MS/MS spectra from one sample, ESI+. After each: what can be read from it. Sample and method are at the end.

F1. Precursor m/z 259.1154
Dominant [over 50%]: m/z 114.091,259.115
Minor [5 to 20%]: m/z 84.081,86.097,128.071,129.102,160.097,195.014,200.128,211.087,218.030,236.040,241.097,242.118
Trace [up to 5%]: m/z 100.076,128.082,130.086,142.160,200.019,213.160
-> Candidate ion formulas, none certain: C8H15N6O4+ (score 0.15, explains 54%). Fragments with one fitting formula: 114.091 C6H12NO+, 86.097 C5H12N+, 84.081 C5H10N+. Possible markers: 86.097 (leucine or isoleucine immonium), 84.081 (lysine or pipecolate immonium). It comes off at 1.8 min.

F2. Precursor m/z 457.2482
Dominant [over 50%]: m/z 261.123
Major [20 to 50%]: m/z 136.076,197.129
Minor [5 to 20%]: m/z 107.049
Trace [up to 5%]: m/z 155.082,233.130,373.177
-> Candidate ion formulas, none certain: C29H33N2O3+ (score 0.38, explains 94%); C21H37N4O5S+ (score 0.13, explains 94%). Fragments with one fitting formula: 136.076 C8H10NO+, 107.049 C7H7O+. Possible markers: 136.076 (tyrosine immonium). It comes off at 1.5 min.

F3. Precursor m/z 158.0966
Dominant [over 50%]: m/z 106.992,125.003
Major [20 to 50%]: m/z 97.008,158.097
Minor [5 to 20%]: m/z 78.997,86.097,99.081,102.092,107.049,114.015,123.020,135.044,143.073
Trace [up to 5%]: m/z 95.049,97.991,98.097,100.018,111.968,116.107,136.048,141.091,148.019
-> The ion is C11H12N+. May be an in-source fragment. Some main peaks are unassigned, so the spectrum may be mixed. It comes off at 2.0 min.

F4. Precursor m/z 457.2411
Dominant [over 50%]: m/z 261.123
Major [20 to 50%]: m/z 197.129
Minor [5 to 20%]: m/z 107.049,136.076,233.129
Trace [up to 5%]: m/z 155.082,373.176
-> Fragments with one fitting formula: 136.076 C8H10NO+. Possible markers: 136.076 (tyrosine immonium). It comes off at 1.6 min.

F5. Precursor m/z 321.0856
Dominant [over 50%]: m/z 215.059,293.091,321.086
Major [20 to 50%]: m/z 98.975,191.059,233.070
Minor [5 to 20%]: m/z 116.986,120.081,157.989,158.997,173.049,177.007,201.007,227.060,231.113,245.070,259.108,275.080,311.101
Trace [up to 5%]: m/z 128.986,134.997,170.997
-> Reads as calcium adduct ion (CaC11H21O8+). Estimated probability 0.78. It comes off at 1.6 min.

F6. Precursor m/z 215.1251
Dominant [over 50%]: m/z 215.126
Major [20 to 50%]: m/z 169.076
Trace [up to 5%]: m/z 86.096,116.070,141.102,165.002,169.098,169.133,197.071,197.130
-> Best ion formula, uncertain: C9H20NaO4+. This ion alone may not settle the call. It comes off at 1.8 min.

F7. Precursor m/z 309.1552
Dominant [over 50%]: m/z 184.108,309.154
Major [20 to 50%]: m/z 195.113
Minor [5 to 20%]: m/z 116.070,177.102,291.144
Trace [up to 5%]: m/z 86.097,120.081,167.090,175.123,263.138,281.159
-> Candidate ion formulas, none certain: C14H21N4O4+ (score 0.77, explains 78%). If right, neutral C14H20N4O4, [M+H]+. Neutral losses: H2O to 291.144. Fragments with one fitting formula: 116.070 C5H10NO2+. It comes off at 1.7 min.

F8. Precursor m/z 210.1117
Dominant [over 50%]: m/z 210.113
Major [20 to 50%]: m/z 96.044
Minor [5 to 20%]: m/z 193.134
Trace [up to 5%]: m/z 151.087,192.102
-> Best ion formula, uncertain: C11H16NO3+. This scan alone may not settle the call. Estimated probability 0.71. It comes off at 1.6 min.

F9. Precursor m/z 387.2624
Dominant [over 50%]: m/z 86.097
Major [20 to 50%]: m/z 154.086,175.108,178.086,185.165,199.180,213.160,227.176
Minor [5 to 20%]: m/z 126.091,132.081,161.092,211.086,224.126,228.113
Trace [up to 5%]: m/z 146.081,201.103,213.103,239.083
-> Best ion formula, uncertain: C18H35N4O5+. This scan alone may not settle the call. Estimated probability 0.62. It comes off at 1.9 min.

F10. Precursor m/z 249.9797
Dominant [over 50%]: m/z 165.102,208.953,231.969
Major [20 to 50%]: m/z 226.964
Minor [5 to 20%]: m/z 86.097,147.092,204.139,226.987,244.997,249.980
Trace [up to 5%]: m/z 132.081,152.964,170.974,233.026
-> Neutral losses: H2O to 231.969. It comes off at 1.8 min.

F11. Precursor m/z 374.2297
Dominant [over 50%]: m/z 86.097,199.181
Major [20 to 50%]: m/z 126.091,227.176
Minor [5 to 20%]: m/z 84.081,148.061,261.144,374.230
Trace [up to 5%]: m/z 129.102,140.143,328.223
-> [M+H]+ of C17H31N3O6; a weak lead is Ile-Ile-Glu, CCC(C)C(N)C(=O)NC(C(=O)NC(CCC(=O)O)C(=O)O)C(C)CC or something close to it. Estimated probability 0.51. It comes off at 1.7 min.
Possible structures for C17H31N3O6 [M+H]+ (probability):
- Ile-Ile-Glu, CCC(C)C(N)C(=O)NC(C(=O)NC(CCC(=O)O)C(=O)O)C(C)CC (0.16)
- Leu-Leu-Glu, CC(C)CC(N)C(=O)NC(CC(C)C)C(=O)NC(CCC(=O)O)C(=O)O (0.10)
- Ile-Leu-Glu, CCC(C)C(N)C(=O)NC(CC(C)C)C(=O)NC(CCC(=O)O)C(=O)O (0.07)
- Leu-Ile-Glu, CCC(C)C(NC(=O)C(N)CC(C)C)C(=O)NC(CCC(=O)O)C(=O)O (0.05)
- not listed (0.62)

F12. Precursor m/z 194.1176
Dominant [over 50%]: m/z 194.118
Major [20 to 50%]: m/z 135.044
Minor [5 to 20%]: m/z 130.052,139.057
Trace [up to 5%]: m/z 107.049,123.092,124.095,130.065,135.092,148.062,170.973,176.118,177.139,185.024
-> The ion is C11H16NO2+. This scan alone may not settle the call. Estimated probability 0.97. It comes off at 1.7 min.

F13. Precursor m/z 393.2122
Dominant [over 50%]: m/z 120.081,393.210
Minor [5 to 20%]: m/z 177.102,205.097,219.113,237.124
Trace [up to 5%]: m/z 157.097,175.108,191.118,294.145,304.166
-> Candidate ion formulas, none certain: C19H29N4O5+ (score 0.09, explains 100%). Fragments with one fitting formula: 157.097 C7H13N2O2+, 120.081 C8H10N+. Possible markers: 120.081 (phenylalanine immonium). It comes off at 2.0 min.

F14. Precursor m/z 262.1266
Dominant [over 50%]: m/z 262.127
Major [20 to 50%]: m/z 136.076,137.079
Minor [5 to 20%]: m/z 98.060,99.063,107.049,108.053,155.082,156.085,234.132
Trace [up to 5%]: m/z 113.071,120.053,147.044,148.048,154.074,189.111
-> The ion is C14H17N2O3+. The selected precursor is its M+1 isotope peak. Estimated probability 0.94. It comes off at 1.6 min.

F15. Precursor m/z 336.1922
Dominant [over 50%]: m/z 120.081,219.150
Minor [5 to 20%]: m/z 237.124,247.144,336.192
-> [M+H]+ of C17H25N3O4; a weak lead is Phe-Val-Ala, CC(NC(=O)C(NC(=O)C(N)Cc1ccccc1)C(C)C)C(=O)O or something close to it. Estimated probability 0.50. It comes off at 1.7 min.
Possible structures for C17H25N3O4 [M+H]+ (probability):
- Phe-Val-Ala, CC(NC(=O)C(NC(=O)C(N)Cc1ccccc1)C(C)C)C(=O)O (0.38)
- not listed (0.62)

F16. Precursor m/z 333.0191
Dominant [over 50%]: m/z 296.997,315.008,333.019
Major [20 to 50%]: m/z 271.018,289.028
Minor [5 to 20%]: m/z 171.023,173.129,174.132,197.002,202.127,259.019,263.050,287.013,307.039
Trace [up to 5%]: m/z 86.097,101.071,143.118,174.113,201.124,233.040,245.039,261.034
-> Best ion formula, uncertain: C11H7F6O5+. Estimated probability 0.58. It comes off at 1.8 min.
Possible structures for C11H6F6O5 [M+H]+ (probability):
- O=C(O)c1ccc(C(O)(C(F)(F)F)C(F)(F)F)cc1C(=O)O (0.08)
- 4-(1,2,2,3,3,3-hexafluoropropoxy)phthalic acid, O=C(O)c1ccc(OC(F)C(F)(F)C(F)(F)F)cc1C(=O)O (0.05)
- 4-(1,1,2,3,3,3-hexafluoro-2-hydroxypropyl)phthalic acid, O=C(O)c1ccc(C(F)(F)C(O)(F)C(F)(F)F)cc1C(=O)O (0.05)
- not listed (0.82)

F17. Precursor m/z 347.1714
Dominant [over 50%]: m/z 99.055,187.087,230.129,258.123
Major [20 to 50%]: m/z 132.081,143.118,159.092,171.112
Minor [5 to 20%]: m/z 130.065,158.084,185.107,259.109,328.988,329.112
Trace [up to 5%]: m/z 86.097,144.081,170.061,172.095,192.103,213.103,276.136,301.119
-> Likely CC(N)C(=O)NC(Cc1c[nH]c2ccccc12)C(=O)NC(C)C(=O)O or a close isomer (C17H22N4O4, [M+H]+). Estimated probability 0.74. It comes off at 1.8 min.
Possible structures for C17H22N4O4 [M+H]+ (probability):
- CC(N)C(=O)NC(Cc1c[nH]c2ccccc12)C(=O)NC(C)C(=O)O (0.74)
- not listed (0.26)

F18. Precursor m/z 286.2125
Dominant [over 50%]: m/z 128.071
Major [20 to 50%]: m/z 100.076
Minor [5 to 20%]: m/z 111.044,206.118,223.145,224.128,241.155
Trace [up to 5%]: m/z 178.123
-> Best ion formula, uncertain: C14H28N3O3+. This ion alone may not settle the call. Estimated probability 0.57. It comes off at 1.9 min.

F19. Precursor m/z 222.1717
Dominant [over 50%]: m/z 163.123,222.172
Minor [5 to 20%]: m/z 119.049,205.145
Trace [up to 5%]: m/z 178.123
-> Likely formula C11H19N5 ([M+H]+, ion C11H20N5+). Estimated probability 0.76. It comes off at 1.6 min.

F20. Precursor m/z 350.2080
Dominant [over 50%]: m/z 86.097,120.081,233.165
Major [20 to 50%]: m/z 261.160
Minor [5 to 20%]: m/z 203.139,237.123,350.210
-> [M+H]+ of C18H27N3O4; a weak lead is Phe-Ile-Ala, CCC(C)C(NC(=O)C(N)Cc1ccccc1)C(=O)NC(C)C(=O)O or something close to it. Estimated probability 0.52. It comes off at 2.0 min.
Possible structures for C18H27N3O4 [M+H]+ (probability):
- Phe-Ile-Ala, CCC(C)C(NC(=O)C(N)Cc1ccccc1)C(=O)NC(C)C(=O)O (0.07)
- Leu-Phe-Ala, CC(C)CC(N)C(=O)NC(Cc1ccccc1)C(=O)NC(C)C(=O)O (0.06)
- Ile-Phe-Ala, CCC(C)C(N)C(=O)NC(Cc1ccccc1)C(=O)NC(C)C(=O)O (0.04)
- Phe-Ala-Ile, CCC(C)C(NC(=O)C(C)NC(=O)C(N)Cc1ccccc1)C(=O)O (0.03)
- not listed (0.80)

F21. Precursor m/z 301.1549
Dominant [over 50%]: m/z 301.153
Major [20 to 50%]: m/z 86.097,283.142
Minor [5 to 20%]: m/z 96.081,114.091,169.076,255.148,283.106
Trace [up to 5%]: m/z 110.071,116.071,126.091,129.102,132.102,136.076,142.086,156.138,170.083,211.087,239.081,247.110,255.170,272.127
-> Fragments with one fitting formula: 116.071 C5H10NO2+, 96.081 C6H10N+, 86.097 C5H12N+. Possible markers: 86.097 (leucine or isoleucine immonium). It comes off at 2.0 min.

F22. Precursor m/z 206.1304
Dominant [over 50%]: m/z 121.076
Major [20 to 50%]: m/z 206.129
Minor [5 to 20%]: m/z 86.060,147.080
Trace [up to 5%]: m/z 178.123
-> Likely formula C11H15N3O ([M+H]+, ion C11H16N3O+). Estimated probability 0.77. It comes off at 1.9 min.

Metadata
Organism or sample type: Amycolatopsis
Acquired on: Q-Exactive
Study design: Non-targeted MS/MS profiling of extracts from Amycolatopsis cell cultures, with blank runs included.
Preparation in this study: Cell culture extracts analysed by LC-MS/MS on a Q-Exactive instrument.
Sample: material: cell culture extract; method: Q-Exactive LC-MS/MS
Study: Amycolatopsis Extracts
